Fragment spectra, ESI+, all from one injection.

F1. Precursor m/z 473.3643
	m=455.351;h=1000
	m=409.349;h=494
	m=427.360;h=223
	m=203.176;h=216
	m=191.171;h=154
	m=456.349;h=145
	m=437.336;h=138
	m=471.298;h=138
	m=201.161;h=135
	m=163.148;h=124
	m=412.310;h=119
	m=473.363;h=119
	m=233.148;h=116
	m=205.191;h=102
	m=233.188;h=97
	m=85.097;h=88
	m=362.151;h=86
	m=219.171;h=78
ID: Tentative composition C30H49O4+. Estimated probability 0.84. tR 270 s.
Assigned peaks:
- 163.148: C12H19+
- 201.161: C15H21+
- 203.176: C15H23+
- 233.188: C16H25O+
- 409.349: C29H45O+ (loss of CH2O2 + H2O)
- 437.336: C30H45O2+ (loss of 2 H2O)
- 455.351: C30H47O3+ (loss of H2O)
- 473.363: precursor
Ranked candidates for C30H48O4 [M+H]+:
- Echinocystic acid, CC1(C)CCC2(C(=O)O)C(O)CC3(C)C(=CCC4C5(C)CCC(O)C(C)(C)C5CCC43C)C2C1 (0.13)
- not listed (0.87)

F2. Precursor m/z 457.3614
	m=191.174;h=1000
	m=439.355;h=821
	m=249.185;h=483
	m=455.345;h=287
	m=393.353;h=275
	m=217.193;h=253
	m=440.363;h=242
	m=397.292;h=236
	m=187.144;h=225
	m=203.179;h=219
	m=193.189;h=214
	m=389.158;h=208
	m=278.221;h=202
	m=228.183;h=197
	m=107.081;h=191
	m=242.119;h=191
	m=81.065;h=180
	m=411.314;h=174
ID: Formula candidates: C25H49N2O5+ (score 0.12, explains 70%). tR 303 s.

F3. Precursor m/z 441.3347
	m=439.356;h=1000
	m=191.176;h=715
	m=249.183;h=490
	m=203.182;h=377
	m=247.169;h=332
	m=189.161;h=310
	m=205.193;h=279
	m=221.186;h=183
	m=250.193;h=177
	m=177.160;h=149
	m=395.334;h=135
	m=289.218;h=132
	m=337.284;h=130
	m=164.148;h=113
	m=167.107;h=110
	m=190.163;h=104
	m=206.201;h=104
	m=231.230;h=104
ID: Tentative composition C29H45O3+. Much of the strong signal is not assigned to this ion. tR 308 s.

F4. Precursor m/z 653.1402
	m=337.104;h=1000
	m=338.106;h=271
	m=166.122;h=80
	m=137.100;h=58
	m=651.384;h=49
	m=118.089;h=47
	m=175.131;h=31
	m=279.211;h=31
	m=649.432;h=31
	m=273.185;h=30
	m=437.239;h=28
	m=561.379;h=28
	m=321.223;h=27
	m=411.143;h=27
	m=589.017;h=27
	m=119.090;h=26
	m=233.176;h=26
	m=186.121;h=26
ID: Unknown. tR 338 s.

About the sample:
Source: Homo sapiens
Mass spectrometer: maXis
Material: feces
Clinical group: healthy
Dataset: DrugMetabolism
